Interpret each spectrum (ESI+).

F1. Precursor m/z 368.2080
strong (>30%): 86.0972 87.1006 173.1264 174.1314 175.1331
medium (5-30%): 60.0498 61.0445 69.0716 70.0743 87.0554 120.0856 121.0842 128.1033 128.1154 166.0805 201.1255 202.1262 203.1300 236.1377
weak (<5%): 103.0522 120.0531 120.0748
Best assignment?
Tentative composition C18H28N3O5+. What was isolated is the M+2 isotope of that ion. tR 11.6 min.

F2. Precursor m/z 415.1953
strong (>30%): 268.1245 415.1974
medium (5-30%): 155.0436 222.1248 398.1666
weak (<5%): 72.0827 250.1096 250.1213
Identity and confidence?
Composition C19H28N4NaO5+; not identified further. This ion alone may not settle the call. tR 11.6 min.

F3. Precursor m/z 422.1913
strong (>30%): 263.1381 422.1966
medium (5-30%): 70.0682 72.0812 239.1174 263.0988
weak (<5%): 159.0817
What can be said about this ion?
Formula candidates: C16H34NNaO8P+ 0.21. Low-mass fragments fit 72.0812 C4H10N+. tR 11.7 min.

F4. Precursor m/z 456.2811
strong (>30%): 86.0992 155.1130 200.1396 [C9H18N3O2+] 228.1334 [C10H18N3O3+] 229.1553 [C11H21N2O3+] 341.2059 341.2263
medium (5-30%): 70.0644 [C4H8N+] 110.0993 116.0750 141.1044 183.1062 199.0446 209.1714 228.0734 [C7H10N5O4+] 233.0104 263.0381 289.0040
weak (<5%): 116.0691 227.0562
Annotation?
Tentative composition C21H38N5O6+. This spectrum alone may not be enough to confirm it. tR 11.7 min.

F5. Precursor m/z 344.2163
strong (>30%): 70.0683 185.1609 257.1873 [C13H25N2O3+]
medium (5-30%): 72.0812 [C4H10N+] 86.0964 [C5H12N+] 152.0621 [C12H8+•] 157.0912 185.1525 254.1514 327.0889
weak (<5%): 55.0553 157.1024 [C12H13+]
Annotation?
C16H30N3O5+; most likely C16H29N3O5 as [M+H]+. No structure assigned. A better scan would help confirm this. tR 11.7 min.

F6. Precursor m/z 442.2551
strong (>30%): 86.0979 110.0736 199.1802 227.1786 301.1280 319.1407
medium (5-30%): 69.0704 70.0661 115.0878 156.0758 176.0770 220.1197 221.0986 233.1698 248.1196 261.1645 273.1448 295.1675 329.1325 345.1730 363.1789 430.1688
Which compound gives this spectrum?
Low-mass fragments fit 70.0661 C4H8N+, 69.0704 C5H9+. tR 11.8 min.

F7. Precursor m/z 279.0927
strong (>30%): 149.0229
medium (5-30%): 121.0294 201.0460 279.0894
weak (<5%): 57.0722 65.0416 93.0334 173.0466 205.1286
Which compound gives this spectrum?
Formula candidates: C10H20N2O3PS+ 0.16. Neutral losses: C6H6 to 201.0460. tR 11.8 min.

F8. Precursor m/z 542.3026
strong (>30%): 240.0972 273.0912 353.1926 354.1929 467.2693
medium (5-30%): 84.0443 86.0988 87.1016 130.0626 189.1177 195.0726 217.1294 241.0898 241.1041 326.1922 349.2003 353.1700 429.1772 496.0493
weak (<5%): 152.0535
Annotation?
C24H41N6O8+; most likely C24H40N6O8 as [M+H]+. No structure assigned. What was isolated is the M+1 isotope of that ion. tR 11.7 min.

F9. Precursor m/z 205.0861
strong (>30%): 65.0396 [C5H5+] 87.0437 [C4H7O2+] 149.0235 [C8H5O3+]
medium (5-30%): 67.0577 77.0374 79.0621 81.0696 [C6H9+] 91.0521 93.0333 [C6H5O+] 93.0707 [C7H9+] 95.0868 100.9314 107.0850 [C8H11+] 109.1051 121.0239 121.0999 135.1193
weak (<5%): 55.0624 55.9377 56.9689 79.0559
Annotation?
C12H13O3+; most likely C12H12O3 as [M+H]+. No structure assigned. A better scan would help confirm this. tR 11.8 min.

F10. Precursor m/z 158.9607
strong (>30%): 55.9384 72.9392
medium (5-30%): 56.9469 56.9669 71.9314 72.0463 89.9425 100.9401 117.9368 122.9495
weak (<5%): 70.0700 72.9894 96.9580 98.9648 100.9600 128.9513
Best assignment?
Reads as inorganic or metal-containing ion. tR 11.8 min.

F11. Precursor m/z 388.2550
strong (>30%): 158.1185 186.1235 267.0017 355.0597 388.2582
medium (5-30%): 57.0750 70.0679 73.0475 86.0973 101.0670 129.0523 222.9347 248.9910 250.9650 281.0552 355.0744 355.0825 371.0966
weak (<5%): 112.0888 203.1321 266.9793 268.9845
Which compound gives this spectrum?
Reads as siloxane background ion. A better scan would help confirm this. tR 11.9 min.

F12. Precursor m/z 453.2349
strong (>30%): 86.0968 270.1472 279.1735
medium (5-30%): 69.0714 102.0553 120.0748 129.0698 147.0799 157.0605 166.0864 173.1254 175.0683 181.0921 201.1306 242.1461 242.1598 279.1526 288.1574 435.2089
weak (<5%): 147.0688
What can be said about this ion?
Low-mass fragments fit 157.0605 C6H9N2O3+, 129.0698 C10H9+, 102.0553 C4H8NO2+, 86.0968 C5H12N+. Possible markers: 86.0968 (leucine or isoleucine immonium). tR 11.6 min.

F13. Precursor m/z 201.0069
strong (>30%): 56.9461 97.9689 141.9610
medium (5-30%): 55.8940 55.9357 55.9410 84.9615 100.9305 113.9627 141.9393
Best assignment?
Reads as inorganic or metal-containing ion. tR 11.9 min.

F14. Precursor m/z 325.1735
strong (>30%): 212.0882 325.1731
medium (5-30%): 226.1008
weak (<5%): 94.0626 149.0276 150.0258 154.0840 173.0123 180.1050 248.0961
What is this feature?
Composition C14H26N2NaO5+; not identified further. A better scan would help confirm this. tR 11.9 min.

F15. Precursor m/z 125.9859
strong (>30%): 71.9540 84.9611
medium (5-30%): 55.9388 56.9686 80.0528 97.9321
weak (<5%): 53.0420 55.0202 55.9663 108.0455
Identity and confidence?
Reads as inorganic or metal-containing ion. tR 11.8 min.

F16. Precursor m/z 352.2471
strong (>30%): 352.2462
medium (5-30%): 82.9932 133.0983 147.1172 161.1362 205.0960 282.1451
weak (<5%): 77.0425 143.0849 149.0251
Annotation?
Low-mass fragments fit 147.1172 C11H15+, 143.0849 C11H11+. tR 11.7 min.

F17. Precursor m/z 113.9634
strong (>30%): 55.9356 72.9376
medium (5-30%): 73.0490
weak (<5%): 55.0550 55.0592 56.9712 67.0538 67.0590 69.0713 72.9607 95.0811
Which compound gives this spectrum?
Reads as inorganic or metal-containing ion. tR 11.8 min.

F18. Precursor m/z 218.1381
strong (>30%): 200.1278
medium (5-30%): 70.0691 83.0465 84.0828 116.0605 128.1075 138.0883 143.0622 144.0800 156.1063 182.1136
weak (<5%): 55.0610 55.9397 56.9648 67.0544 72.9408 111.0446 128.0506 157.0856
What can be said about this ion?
Tentative composition C10H20NO4+. This spectrum alone may not be enough to confirm it. tR 11.8 min.

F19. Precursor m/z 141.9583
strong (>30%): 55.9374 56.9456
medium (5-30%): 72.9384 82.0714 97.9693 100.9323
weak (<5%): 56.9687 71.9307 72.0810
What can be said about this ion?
Reads as inorganic or metal-containing ion. tR 11.8 min.

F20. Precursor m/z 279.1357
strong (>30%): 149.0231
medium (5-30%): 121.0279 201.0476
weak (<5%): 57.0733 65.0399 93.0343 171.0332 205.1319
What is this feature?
Formula candidates: C12H24O5P+ 0.39. tR 11.8 min.

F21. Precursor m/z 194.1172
strong (>30%): 77.0396 [C6H5+] 107.0499 [C7H7O+] 135.0435 [C8H7O2+]
medium (5-30%): 58.0697 72.9366 79.0552 [C6H7+] 91.0595 130.9034 134.8918 194.1192 [C11H16NO2+ precursor]
weak (<5%): 51.0260 65.0410 175.9148
Best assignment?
Tentative composition C11H16NO2+. This ion alone may not settle the call. tR 11.8 min.

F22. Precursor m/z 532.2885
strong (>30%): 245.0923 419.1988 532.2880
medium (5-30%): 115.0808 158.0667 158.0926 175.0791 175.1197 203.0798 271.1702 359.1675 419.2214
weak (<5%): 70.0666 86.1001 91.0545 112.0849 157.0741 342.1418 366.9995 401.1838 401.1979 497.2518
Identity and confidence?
Low-mass fragments fit 158.0926 C6H12N3O2+, 91.0545 C7H7+. tR 11.8 min.

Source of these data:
Source given for the study: vinegar
Acquired on: Agilent 5977B,  TripleTOF5600
Material: commercial vinegar
Study: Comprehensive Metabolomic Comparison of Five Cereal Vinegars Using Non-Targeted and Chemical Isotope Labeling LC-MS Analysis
